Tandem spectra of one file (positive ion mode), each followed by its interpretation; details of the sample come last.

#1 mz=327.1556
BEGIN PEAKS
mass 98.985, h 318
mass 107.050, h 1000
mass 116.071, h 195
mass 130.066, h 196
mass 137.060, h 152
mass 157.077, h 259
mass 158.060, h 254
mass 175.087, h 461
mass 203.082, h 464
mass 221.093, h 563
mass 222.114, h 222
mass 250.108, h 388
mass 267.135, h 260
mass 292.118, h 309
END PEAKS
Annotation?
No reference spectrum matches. Tentative formulas, best first: C15H23N2O6+ 0.29. Losses from the precursor: H2O + NH3 to 292.118, C2H4O2 to 267.135. Small ions: 130.066 C9H8N+, 116.071 C5H10NO2+, 107.050 C7H7O+. Possible markers: 130.066 (indole methylene). Eluted at 6.2 min.

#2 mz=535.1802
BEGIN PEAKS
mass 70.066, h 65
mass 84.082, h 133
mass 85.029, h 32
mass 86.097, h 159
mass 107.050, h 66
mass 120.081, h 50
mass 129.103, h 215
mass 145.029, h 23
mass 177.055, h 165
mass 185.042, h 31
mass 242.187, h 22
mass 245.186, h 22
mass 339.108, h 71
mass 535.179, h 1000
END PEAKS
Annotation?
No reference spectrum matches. No confident formula. Small ions: 129.103 C6H13N2O+, 120.081 C8H10N+, 107.050 C7H7O+, 86.097 C5H12N+, 85.029 C4H5O2+, 84.082 C5H10N+, 70.066 C4H8N+. Possible markers: 120.081 (phenylalanine immonium), 86.097 (leucine or isoleucine immonium), 84.082 (lysine or pipecolate immonium). Eluted at 6.2 min.

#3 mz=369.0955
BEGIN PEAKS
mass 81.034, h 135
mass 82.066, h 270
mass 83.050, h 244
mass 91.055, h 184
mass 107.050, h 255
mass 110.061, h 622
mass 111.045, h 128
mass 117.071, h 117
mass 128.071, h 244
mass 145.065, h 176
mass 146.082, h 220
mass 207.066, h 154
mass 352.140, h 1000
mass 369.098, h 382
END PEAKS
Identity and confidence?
Reads as metal adduct ion. Estimated probability 0.55. Eluted at 6.2 min.

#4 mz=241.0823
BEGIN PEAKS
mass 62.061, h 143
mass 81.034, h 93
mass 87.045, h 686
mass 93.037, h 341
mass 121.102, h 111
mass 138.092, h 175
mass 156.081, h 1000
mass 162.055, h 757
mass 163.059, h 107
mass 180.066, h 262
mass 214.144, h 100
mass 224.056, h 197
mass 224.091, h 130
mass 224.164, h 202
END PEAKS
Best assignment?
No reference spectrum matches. No confident formula. Losses from the precursor: NH3 to 224.056. Small ions: 138.092 C8H12NO+, 121.102 C9H13+, 87.045 C4H7O2+, 81.034 C5H5O+. Eluted at 6.2 min.

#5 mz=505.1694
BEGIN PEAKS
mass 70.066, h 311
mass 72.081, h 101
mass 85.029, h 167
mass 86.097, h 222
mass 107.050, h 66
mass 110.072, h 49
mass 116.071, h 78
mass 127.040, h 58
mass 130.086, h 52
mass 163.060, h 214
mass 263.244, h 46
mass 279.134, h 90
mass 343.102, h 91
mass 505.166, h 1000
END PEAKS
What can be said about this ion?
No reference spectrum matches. No confident formula. Small ions: 127.040 C6H7O3+, 116.071 C5H10NO2+, 110.072 C5H8N3+, 107.050 C7H7O+, 86.097 C5H12N+, 85.029 C4H5O2+, 72.081 C4H10N+. Possible markers: 110.072 (histidine immonium), 86.097 (leucine or isoleucine immonium). Eluted at 6.2 min.

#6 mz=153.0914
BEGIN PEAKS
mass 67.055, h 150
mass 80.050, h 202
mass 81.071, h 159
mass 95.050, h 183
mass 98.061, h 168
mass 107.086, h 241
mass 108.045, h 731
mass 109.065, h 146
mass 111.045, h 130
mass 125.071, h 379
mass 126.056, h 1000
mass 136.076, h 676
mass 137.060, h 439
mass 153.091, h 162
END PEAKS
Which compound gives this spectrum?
Ion C9H13O2+, likely [M+H]+ of C9H12O2; structure open. Much of the strong signal is not assigned to this ion. Eluted at 6.3 min.

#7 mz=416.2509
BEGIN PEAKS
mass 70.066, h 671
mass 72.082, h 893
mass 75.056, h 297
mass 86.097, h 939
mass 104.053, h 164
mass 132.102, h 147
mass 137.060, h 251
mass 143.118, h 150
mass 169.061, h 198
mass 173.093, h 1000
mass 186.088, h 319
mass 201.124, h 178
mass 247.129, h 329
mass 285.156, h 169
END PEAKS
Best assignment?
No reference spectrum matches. Tentative formulas, best first: C18H34N5O6+ 0.27. Small ions: 173.093 C7H13N2O3+, 169.061 C7H9N2O3+, 143.118 C7H15N2O+, 132.102 C6H14NO2+, 86.097 C5H12N+, 75.056 C2H7N2O+, 72.082 C4H10N+, 70.066 C4H8N+. Possible markers: 86.097 (leucine or isoleucine immonium), 70.066 (proline immonium). Eluted at 6.2 min.

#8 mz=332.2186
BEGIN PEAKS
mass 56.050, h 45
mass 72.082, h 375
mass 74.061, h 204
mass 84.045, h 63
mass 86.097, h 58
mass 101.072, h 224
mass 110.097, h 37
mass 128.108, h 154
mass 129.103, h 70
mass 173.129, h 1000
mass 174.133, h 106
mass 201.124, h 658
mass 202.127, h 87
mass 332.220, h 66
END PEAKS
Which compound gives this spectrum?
Ion C15H30N3O5+, likely [M+H]+ of C15H29N3O5; structure open. Estimated probability 0.97. Eluted at 6.3 min.
Peak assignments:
56.050 C3H6N+
72.082 C4H10N+
74.061 C3H8NO+
84.045 C4H6NO+
86.097 C5H12N+
101.072 C4H9N2O+
128.108 C7H14NO+
129.103 C6H13N2O+
173.129 C8H17N2O2+
201.124 C9H17N2O3+
332.220 C15H30N3O5+ precursor
Candidates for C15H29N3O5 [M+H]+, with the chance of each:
Thr-Val-Leu, CC(C)CC(NC(=O)C(NC(=O)C(N)C(C)O)C(C)C)C(=O)O, p=21%
Thr-Val-Ile, CCC(C)C(NC(=O)C(NC(=O)C(N)C(C)O)C(C)C)C(=O)O, p=9%
not listed, p=70%

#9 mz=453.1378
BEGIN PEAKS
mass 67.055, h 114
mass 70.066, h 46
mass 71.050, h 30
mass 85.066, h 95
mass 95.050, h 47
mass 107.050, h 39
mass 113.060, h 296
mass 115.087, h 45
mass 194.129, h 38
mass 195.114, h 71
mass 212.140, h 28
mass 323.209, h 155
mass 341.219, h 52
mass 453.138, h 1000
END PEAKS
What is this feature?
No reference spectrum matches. No confident formula. Small ions: 115.087 C5H11N2O+, 113.060 C6H9O2+, 107.050 C7H7O+, 95.050 C6H7O+, 85.066 C5H9O+. Eluted at 6.1 min.

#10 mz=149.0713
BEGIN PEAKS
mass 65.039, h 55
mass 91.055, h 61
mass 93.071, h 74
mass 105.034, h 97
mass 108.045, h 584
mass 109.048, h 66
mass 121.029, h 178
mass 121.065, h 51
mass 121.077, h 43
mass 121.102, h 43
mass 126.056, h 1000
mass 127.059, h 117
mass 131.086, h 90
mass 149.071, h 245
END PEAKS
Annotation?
Ion formula probably C8H9N2O+. Eluted at 6.3 min.

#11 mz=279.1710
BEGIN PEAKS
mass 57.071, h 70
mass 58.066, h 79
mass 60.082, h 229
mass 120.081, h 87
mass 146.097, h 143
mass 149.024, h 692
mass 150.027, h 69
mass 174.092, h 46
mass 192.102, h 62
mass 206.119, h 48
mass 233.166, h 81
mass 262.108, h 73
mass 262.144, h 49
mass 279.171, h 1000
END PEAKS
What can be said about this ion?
Ion C15H23N2O3+, likely [M]+ of C15H23N2O3; structure open. Class: Carboxylic acids and derivatives. Estimated probability 0.79. Eluted at 6.3 min.
Peak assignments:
57.071 C4H9+
58.066 C3H8N+
60.082 C3H10N+
120.081 C8H10N+
146.097 C10H12N+
149.024 C8H5O3+
174.092 C11H12NO+
192.102 C11H14NO2+ (C4H9NO lost)
206.119 C12H16NO2+ (C3H7NO lost)
233.166 C14H21N2O+ (CH2O2 lost)
279.171 C15H23N2O3+ precursor
Candidates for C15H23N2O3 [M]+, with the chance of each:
CC(C(=O)NC(Cc1ccccc1)C(=O)O)[N+](C)(C)C (in silico), p=16%
not listed, p=84%

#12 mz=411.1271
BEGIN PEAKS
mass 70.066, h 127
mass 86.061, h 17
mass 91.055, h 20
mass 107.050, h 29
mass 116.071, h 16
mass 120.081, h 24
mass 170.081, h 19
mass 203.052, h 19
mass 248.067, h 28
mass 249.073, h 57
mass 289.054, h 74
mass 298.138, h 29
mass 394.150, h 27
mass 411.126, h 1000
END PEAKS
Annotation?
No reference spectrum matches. No confident formula. Small ions: 116.071 C5H10NO2+, 107.050 C7H7O+, 91.055 C7H7+, 86.061 C4H8NO+, 70.066 C4H8N+. Possible markers: 91.055 (benzyl or tropylium), 70.066 (proline immonium). Eluted at 6.3 min.

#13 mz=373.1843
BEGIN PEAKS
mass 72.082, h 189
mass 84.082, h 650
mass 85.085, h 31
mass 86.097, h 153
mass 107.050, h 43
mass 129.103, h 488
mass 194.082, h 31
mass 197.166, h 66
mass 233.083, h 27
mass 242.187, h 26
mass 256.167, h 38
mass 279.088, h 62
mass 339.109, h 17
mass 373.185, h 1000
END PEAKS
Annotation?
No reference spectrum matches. No confident formula. Small ions: 129.103 C6H13N2O+, 107.050 C7H7O+, 86.097 C5H12N+, 84.082 C5H10N+, 72.082 C4H10N+. Possible markers: 86.097 (leucine or isoleucine immonium), 84.082 (lysine or pipecolate immonium). Eluted at 6.2 min.

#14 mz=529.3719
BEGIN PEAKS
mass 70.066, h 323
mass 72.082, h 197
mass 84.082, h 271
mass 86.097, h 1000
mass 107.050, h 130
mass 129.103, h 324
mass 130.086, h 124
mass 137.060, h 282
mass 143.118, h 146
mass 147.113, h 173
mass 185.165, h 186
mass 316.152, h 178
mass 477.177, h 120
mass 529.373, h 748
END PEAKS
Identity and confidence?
Ion C25H49N6O6+, likely [M+H]+ of C25H48N6O6; structure open. Estimated probability 0.80. Eluted at 6.1 min.
Peak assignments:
70.066 C4H8N+
72.082 C4H10N+
84.082 C5H10N+
86.097 C5H12N+
107.050 C7H7O+
129.103 C6H13N2O+
130.086 C6H12NO2+
137.060 C8H9O2+
143.118 C7H15N2O+
147.113 C6H15N2O2+
185.165 C10H21N2O+
316.152 C13H22N3O6+
529.373 C25H49N6O6+ precursor

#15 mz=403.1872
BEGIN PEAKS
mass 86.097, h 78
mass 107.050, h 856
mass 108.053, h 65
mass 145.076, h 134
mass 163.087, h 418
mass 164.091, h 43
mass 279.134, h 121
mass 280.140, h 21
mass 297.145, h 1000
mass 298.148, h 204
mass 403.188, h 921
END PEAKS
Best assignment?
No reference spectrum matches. No confident formula. Small ions: 163.087 C9H11N2O+, 145.076 C9H9N2+, 107.050 C7H7O+, 86.097 C5H12N+. Eluted at 6.1 min.

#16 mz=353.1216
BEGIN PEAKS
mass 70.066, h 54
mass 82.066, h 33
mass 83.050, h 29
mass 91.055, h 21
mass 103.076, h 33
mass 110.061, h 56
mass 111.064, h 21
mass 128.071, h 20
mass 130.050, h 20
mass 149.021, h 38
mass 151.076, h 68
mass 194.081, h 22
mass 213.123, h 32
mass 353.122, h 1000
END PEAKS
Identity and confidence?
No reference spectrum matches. No confident formula. Small ions: 130.050 C5H8NO3+, 128.071 C6H10NO2+, 110.061 C6H8NO+, 103.076 C5H11O2+, 91.055 C7H7+, 83.050 C5H7O+, 82.066 C5H8N+, 70.066 C4H8N+. Possible markers: 91.055 (benzyl or tropylium), 70.066 (proline immonium). Eluted at 6.2 min.

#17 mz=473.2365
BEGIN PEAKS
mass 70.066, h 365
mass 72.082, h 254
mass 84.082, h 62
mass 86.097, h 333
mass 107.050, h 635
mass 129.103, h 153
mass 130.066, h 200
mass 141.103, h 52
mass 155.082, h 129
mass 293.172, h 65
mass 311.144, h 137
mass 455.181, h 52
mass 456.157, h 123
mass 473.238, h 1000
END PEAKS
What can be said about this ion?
Ion formula probably C19H33N6O8+. This spectrum alone may not be enough to confirm it. Estimated probability 0.57. Eluted at 6.1 min.
Peak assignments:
70.066 C4H8N+
72.082 C4H10N+
84.082 C5H10N+
86.097 C5H12N+
107.050 C7H7O+
129.103 C6H13N2O+
130.066 C9H8N+
141.103 C7H13N2O+
155.082 C7H11N2O2+
293.172 C12H25N2O6+
473.238 C19H33N6O8+ precursor

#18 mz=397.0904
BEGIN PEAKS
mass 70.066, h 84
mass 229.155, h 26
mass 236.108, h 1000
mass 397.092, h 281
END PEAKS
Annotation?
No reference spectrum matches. Tentative formulas, best first: C17H21N2O5S2+ 0.11. Small ions: 70.066 C4H8N+. Eluted at 6.2 min.

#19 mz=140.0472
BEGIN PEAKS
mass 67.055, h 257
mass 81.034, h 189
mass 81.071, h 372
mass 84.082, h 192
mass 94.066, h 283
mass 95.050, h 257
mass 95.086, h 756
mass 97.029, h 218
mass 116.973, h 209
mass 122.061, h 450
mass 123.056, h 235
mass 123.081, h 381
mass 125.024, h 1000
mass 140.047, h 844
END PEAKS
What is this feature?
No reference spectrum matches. No confident formula. Small ions: 125.024 C6H5O3+, 97.029 C5H5O2+, 95.050 C6H7O+, 81.034 C5H5O+. Eluted at 6.1 min.

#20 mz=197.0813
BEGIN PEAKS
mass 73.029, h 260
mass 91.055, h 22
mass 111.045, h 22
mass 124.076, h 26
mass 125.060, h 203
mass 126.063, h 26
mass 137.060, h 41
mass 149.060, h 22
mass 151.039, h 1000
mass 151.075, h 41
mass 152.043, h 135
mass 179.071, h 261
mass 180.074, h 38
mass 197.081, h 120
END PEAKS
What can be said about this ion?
[M+H]+ of C10H12O4; a weak lead is beta-Hydroxypropiovanillone, COc1cc(C(=O)CCO)ccc1O or something close to it. Estimated probability 0.52. Eluted at 6.1 min.
Peak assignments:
73.029 C3H5O2+
125.060 C7H9O2+ (C3H4O2 lost)
137.060 C8H9O2+ (C2H4O2 lost)
151.039 C8H7O3+ (C2H6O lost)
179.071 C10H11O3+ (H2O lost)
197.081 C10H13O4+ precursor
Candidates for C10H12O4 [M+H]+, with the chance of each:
beta-Hydroxypropiovanillone, COc1cc(C(=O)CCO)ccc1O, p=34%
3-hydroxy-1-(3-hydroxy-4-methoxyphenyl)propan-1-one, COc1ccc(C(=O)CCO)cc1O, p=3%
not listed, p=63%

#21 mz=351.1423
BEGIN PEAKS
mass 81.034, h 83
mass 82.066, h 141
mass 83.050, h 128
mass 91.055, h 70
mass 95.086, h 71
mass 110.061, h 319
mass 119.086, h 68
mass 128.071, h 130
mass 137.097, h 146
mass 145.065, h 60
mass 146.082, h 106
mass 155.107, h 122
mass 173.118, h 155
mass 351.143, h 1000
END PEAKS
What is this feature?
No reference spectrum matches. No confident formula. Small ions: 173.118 C9H17O3+, 146.082 C6H12NO3+, 137.097 C9H13O+, 128.071 C6H10NO2+, 119.086 C9H11+, 110.061 C6H8NO+, 95.086 C7H11+, 91.055 C7H7+, 83.050 C5H7O+, 82.066 C5H8N+, 81.034 C5H5O+. Possible markers: 91.055 (benzyl or tropylium). Eluted at 6.1 min.

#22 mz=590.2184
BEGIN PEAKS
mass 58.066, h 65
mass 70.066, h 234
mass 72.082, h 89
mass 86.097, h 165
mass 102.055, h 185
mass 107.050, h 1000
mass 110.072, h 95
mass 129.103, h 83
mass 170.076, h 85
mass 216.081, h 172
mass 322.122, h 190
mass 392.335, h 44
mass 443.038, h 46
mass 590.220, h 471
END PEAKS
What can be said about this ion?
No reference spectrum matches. No confident formula. Small ions: 129.103 C6H13N2O+, 110.072 C5H8N3+, 107.050 C7H7O+, 102.055 C4H8NO2+, 86.097 C5H12N+, 72.082 C4H10N+, 70.066 C4H8N+, 58.066 C3H8N+. Possible markers: 86.097 (leucine or isoleucine immonium), 70.066 (proline immonium). Eluted at 6.2 min.

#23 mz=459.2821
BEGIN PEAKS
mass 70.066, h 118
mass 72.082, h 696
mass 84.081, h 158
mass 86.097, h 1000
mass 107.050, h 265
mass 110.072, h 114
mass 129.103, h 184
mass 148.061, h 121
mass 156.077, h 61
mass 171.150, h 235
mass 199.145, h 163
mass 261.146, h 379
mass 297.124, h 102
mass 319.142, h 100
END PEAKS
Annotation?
[M+H]+ of C21H38N4O7; a weak lead is CCC(C)C(NC(=O)C(NC(=O)C(N)C(C)C)C(C)C)C(=O)NC(CCC(=O)O)C(=O)O or something close to it. Estimated probability 0.52. Eluted at 6.2 min.
Peak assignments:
70.066 C4H8N+
72.082 C4H10N+
84.081 C5H10N+
86.097 C5H12N+
107.050 C7H7O+
110.072 C5H8N3+
129.103 C6H13N2O+
148.061 C5H10NO4+
156.077 C6H10N3O2+
171.150 C9H19N2O+
199.145 C10H19N2O2+
261.146 C11H21N2O5+
Candidates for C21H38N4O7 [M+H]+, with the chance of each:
CCC(C)C(NC(=O)C(NC(=O)C(N)C(C)C)C(C)C)C(=O)NC(CCC(=O)O)C(=O)O, p=12%
not listed, p=88%

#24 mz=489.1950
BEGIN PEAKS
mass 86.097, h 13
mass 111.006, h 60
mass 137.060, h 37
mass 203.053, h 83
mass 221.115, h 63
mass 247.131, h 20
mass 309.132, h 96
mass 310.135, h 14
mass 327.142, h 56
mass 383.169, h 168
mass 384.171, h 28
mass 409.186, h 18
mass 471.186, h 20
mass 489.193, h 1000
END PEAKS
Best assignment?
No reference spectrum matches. No confident formula. Losses from the precursor: H2O to 471.186, C6H10O5 to 327.142, C6H12O6 to 309.132. Small ions: 86.097 C5H12N+. Eluted at 6.1 min.

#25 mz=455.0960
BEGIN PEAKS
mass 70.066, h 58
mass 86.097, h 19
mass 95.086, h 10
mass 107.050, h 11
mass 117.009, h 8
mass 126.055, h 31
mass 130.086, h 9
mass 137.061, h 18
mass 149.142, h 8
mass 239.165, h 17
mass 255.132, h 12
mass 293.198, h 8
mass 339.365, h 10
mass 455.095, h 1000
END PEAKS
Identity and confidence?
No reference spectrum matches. No confident formula. Small ions: 137.061 C8H9O2+, 126.055 C6H8NO2+, 107.050 C7H7O+, 95.086 C7H11+, 86.097 C5H12N+, 70.066 C4H8N+. Possible markers: 86.097 (leucine or isoleucine immonium), 70.066 (proline immonium). Eluted at 6.2 min.

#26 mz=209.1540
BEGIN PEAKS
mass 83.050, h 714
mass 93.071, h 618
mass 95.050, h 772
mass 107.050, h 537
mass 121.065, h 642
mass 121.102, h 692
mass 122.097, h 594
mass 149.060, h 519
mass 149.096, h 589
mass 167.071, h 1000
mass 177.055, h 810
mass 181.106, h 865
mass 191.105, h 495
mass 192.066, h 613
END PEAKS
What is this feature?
Ion formula C13H21O2+; adduct and structure open. Estimated probability 0.94. Eluted at 6.3 min.
Peak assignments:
83.050 C5H7O+
93.071 C7H9+
95.050 C6H7O+
107.050 C7H7O+
121.065 C8H9O+ (C5H12O lost)
121.102 C9H13+ (C4H8O2 lost)
149.096 C10H13O+ (C3H8O lost)

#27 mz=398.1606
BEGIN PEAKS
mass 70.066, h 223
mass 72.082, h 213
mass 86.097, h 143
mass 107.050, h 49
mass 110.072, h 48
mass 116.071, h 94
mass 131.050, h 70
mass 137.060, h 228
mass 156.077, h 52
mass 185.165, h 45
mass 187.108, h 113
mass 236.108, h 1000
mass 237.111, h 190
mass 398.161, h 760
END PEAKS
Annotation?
Ion formula probably C22H24NO6+. Estimated probability 0.56. Eluted at 6.2 min.
Peak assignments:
70.066 C4H8N+
72.082 C4H10N+
86.097 C5H12N+
107.050 C7H7O+
116.071 C5H10NO2+
131.050 C9H7O+
137.060 C8H9O2+
236.108 C16H14NO+
398.161 C22H24NO6+ precursor
Candidates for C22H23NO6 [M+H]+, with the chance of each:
OCC1OC(Oc2ccccc2Cc2cnc3ccccc3c2)C(O)C(O)C1O, p=9%
Cc1cc(-c2cccc3cnccc23)ccc1OC1OC(CO)C(O)C(O)C1O, p=5%
not listed, p=86%

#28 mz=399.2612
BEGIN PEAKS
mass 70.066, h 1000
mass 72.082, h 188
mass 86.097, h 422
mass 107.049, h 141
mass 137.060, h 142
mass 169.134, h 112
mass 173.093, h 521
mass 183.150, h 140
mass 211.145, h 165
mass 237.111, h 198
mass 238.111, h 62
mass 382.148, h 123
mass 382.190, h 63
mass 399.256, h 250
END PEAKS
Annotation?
Ion formula probably C19H35N4O5+. Estimated probability 0.63. Eluted at 6.1 min.
Peak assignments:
70.066 C4H8N+
72.082 C4H10N+
86.097 C5H12N+
107.049 C7H7O+
137.060 C8H9O2+
169.134 C9H17N2O+
173.093 C7H13N2O3+
183.150 C10H19N2O+
211.145 C11H19N2O2+
237.111 C11H15N3O3+•

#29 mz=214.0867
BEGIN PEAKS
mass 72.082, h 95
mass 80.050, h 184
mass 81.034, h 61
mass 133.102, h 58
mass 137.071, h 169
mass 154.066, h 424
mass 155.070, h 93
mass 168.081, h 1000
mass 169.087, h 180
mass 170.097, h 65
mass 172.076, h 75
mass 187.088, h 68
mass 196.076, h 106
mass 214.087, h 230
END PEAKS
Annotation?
Ion C13H12NO2+, likely [M+H]+ of C13H11NO2; structure open. Estimated probability 0.78. Eluted at 6.3 min.
Peak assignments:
80.050 C5H6N+
81.034 C5H5O+
154.066 C11H8N+ (C2H4O2 lost)
168.081 C12H10N+ (CH2O2 lost)
170.097 C12H12N+ (CO2 lost)
172.076 C11H10NO+ (C2H2O lost)
196.076 C13H10NO+ (H2O lost)
214.087 C13H12NO2+ precursor

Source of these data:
Organism or sample type: Cyrtopodium glutiniferum
Instrument: Q Exactive Plus
Preparation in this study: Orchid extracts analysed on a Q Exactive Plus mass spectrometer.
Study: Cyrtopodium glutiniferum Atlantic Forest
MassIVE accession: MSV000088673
